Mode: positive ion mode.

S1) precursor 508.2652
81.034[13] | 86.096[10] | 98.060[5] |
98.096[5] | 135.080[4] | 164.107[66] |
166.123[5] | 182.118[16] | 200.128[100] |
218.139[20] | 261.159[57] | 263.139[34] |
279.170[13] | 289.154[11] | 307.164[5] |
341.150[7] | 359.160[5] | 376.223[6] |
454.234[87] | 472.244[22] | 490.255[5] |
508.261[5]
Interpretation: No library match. Tentative formulas, best first: C25H38N3O8+ (score 0.26, explains 97%). Mass differences fit 2 H2O to 472.244, 3 H2O to 454.234. Low-mass fragments fit 98.096 C6H12N+, 86.096 C5H12N+. RT = 2.6 min

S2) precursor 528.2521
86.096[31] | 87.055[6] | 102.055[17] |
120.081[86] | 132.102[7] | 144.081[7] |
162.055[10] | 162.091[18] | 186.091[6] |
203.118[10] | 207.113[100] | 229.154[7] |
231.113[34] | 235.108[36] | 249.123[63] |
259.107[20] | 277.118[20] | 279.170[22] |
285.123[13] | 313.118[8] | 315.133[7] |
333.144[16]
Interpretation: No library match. No formula scored well. Low-mass fragments fit 120.081 C8H10N+, 102.055 C4H8NO2+, 86.096 C5H12N+. RT = 2.6 min

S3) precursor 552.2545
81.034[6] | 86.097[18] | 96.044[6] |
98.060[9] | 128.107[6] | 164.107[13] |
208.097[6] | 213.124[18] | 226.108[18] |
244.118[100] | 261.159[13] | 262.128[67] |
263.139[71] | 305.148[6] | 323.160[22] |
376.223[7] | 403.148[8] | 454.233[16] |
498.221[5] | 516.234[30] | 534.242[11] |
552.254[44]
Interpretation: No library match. Tentative formulas, best first: C26H38N3O10+ (score 0.27, explains 100%). Mass differences fit 2 H2O to 516.234. Low-mass fragments fit 86.097 C5H12N+. RT = 2.6 min

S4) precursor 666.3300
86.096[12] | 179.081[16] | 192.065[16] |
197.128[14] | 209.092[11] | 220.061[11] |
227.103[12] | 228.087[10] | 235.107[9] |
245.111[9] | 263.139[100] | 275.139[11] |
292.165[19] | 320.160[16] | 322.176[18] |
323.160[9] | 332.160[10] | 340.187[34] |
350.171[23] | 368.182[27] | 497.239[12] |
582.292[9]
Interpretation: Best ion formula, uncertain: C31H48N5O11+. A better scan would help confirm this. Confidence 0.70. RT = 2.6 min

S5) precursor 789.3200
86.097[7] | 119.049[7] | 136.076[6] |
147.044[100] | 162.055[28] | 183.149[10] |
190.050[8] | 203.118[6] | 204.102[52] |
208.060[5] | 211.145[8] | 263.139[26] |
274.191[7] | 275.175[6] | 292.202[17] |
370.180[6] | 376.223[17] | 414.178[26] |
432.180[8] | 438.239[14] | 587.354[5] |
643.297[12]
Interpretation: Best ion formula, uncertain: C42H49N2O13+. Another ion of the same compound would help confirm this. Confidence 0.57. RT = 2.6 min

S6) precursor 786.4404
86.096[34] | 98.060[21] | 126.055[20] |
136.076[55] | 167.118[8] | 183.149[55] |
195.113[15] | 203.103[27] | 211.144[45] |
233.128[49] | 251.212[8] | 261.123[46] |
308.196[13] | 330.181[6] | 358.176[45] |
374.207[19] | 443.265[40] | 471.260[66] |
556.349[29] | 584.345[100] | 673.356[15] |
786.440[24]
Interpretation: Best ion formula, uncertain: C39H60N7O10+. Confidence 0.58. RT = 2.6 min

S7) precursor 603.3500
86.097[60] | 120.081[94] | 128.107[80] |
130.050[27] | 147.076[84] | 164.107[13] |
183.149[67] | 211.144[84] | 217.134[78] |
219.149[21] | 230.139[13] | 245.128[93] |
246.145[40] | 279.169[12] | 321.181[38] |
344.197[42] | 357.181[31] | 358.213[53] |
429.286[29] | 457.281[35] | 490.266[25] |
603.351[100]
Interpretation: C30H47N6O7+; most likely C30H46N6O7 as [M+H]+. No structure assigned. Likely class: Polypeptides. A better scan would help confirm this. Confidence 0.88. RT = 2.6 min

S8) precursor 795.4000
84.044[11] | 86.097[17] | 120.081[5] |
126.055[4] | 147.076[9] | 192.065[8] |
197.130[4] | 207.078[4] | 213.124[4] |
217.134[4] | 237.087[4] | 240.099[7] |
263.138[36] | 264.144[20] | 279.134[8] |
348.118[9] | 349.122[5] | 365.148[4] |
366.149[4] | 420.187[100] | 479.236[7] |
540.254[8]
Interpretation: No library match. No formula scored well. Low-mass fragments fit 147.076 C5H11N2O3+, 86.097 C5H12N+, 84.044 C4H6NO+. RT = 2.6 min

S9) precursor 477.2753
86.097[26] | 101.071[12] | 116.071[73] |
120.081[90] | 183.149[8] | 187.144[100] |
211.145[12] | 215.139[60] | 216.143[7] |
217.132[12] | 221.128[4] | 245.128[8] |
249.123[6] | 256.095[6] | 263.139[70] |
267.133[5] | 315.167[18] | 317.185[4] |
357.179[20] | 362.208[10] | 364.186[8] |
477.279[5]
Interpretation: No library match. No formula scored well. Low-mass fragments fit 120.081 C8H10N+, 116.071 C5H10NO2+, 86.097 C5H12N+. RT = 2.6 min

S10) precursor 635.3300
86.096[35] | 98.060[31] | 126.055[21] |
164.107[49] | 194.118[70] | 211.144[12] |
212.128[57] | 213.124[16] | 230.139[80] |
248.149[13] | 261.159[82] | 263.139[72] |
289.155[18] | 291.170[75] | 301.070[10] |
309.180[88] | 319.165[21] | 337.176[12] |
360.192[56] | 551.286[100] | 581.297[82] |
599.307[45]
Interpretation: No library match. No formula scored well. Mass differences fit 3 H2O to 581.297. Low-mass fragments fit 86.096 C5H12N+. RT = 2.7 min

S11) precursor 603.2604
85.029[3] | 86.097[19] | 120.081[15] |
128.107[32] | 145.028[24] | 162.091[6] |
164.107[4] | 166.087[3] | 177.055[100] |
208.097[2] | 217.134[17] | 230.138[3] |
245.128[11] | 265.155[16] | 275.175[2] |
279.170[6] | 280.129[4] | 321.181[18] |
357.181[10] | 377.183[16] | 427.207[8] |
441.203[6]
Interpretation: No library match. No formula scored well. Low-mass fragments fit 120.081 C8H10N+, 86.097 C5H12N+. RT = 2.7 min

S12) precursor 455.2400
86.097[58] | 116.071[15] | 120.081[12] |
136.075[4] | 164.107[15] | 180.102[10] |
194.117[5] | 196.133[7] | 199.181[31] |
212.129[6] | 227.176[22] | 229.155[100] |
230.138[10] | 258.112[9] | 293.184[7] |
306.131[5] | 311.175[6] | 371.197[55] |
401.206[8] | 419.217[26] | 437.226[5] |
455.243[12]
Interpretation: C22H35N2O8+; most likely C22H34N2O8 as [M+H]+. No structure assigned. A better scan would help confirm this. Confidence 0.72. RT = 2.7 min

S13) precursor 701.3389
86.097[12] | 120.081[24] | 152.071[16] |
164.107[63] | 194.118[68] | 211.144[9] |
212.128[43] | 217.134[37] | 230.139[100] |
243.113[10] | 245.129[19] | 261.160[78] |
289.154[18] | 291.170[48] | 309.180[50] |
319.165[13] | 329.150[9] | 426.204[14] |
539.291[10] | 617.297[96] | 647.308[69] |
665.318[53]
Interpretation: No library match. Tentative formulas, best first: C41H47F2N2O6+ (score 0.84, explains 100%); C35H49N4O11+ (score 0.14, explains 100%). If right, neutral C41H46F2N2O6, [M+H]+. Mass differences fit 2 H2O to 665.318, 3 H2O to 647.308. Low-mass fragments fit 120.081 C8H10N+, 86.097 C5H12N+. RT = 2.7 min

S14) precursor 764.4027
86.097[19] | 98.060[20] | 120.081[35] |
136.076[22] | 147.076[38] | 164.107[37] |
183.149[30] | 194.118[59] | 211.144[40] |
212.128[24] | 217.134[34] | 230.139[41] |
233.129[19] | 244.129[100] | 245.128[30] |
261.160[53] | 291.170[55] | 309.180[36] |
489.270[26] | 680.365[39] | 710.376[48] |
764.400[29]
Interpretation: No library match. No formula scored well. Low-mass fragments fit 147.076 C5H11N2O3+, 120.081 C8H10N+, 86.097 C5H12N+. RT = 2.7 min

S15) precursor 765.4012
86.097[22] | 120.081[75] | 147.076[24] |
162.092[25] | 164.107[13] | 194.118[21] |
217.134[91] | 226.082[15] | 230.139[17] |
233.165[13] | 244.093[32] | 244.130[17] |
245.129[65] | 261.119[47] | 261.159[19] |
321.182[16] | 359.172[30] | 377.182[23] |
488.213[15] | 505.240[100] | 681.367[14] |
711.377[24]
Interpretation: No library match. No formula scored well. Low-mass fragments fit 147.076 C5H11N2O3+, 120.081 C8H10N+, 86.097 C5H12N+. RT = 2.7 min

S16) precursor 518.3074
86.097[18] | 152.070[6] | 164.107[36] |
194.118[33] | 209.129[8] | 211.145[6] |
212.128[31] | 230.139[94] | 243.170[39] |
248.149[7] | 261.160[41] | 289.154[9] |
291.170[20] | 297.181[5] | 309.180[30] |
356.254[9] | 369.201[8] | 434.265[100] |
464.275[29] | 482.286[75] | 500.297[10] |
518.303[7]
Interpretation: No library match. No formula scored well. Mass differences fit 2 H2O to 482.286, 3 H2O to 464.275. Low-mass fragments fit 86.097 C5H12N+. RT = 2.7 min

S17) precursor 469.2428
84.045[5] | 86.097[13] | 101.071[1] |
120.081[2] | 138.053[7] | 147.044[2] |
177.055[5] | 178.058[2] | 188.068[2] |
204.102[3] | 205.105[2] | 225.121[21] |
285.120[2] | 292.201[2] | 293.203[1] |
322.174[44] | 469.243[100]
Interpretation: C23H34N4NaO5+; most likely C23H34N4O5 as [M+Na]+. No structure assigned. Likely class: Polypeptides. Confidence 0.81. RT = 2.7 min

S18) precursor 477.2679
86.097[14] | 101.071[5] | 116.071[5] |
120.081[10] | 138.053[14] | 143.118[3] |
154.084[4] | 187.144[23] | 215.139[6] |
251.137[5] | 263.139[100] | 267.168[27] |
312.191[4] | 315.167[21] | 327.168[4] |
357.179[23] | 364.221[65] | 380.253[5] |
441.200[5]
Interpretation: C24H37N4O6+; most likely C24H36N4O6 as [M+H]+. No structure assigned. Confidence 0.88. RT = 2.7 min.
Structure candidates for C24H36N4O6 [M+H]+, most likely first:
- CCC(C)C(NC(=O)C(N)C(C)O)C(=O)N1CCCC1C(=O)NC(Cc1ccccc1)C(=O)O (in silico) (0.12)
- CC(C)CC(NC(=O)C(N)C(C)O)C(=O)N1CCCC1C(=O)NC(Cc1ccccc1)C(=O)O (in silico) (0.07)
- something else (0.81)

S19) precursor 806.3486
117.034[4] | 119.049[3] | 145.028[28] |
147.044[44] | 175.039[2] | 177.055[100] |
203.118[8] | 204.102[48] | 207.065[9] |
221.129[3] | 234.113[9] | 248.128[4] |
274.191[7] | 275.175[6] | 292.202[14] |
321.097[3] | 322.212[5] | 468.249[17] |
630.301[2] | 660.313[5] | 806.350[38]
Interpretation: C42H52N3O13+; most likely C42H51N3O13 as [M+H]+. No structure assigned. A better scan would help confirm this. Confidence 0.85. RT = 2.7 min

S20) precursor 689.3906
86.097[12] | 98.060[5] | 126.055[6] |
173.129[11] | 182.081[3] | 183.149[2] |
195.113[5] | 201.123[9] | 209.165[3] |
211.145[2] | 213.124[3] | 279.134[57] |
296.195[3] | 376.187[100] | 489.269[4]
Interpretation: C34H53N6O9+; most likely C34H52N6O9 as [M+H]+. No structure assigned. Likely class: Polypeptides. Confidence 0.89. RT = 2.8 min

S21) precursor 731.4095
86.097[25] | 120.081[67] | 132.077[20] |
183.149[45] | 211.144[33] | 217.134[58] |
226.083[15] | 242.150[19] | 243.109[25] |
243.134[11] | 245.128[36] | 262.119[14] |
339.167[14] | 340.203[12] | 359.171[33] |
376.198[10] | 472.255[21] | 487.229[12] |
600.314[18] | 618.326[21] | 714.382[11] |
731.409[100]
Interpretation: C35H55N8O9+; most likely C35H54N8O9 as [M+H]+. No structure assigned. Likely class: Polypeptides. Confidence 0.85. RT = 2.8 min.
Structure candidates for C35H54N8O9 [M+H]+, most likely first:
- CC(C)CC(N)C(=O)N1CCCC1C(=O)NC(Cc1ccccc1)C(=O)NC(CC(N)=O)C(=O)NC(CCC(N)=O)C(=O)NC(CC(C)C)C(=O)O (0.16)
- something else (0.84)

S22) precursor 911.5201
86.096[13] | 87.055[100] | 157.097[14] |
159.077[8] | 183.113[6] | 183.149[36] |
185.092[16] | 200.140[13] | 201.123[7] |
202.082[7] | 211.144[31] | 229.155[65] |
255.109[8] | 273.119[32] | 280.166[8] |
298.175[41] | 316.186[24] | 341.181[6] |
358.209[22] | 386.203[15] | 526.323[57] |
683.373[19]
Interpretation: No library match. No formula scored well. Low-mass fragments fit 159.077 C6H11N2O3+, 87.055 C3H7N2O+, 86.096 C5H12N+. RT = 2.8 min

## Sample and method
Source: Zea mays
Mass spectrometer: Q-Exactive
Preparation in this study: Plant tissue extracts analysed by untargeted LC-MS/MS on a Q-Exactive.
Time: time point T4
Treatment: uninoculated control
Material: seed
Project: Corn Time Laps II
Keywords: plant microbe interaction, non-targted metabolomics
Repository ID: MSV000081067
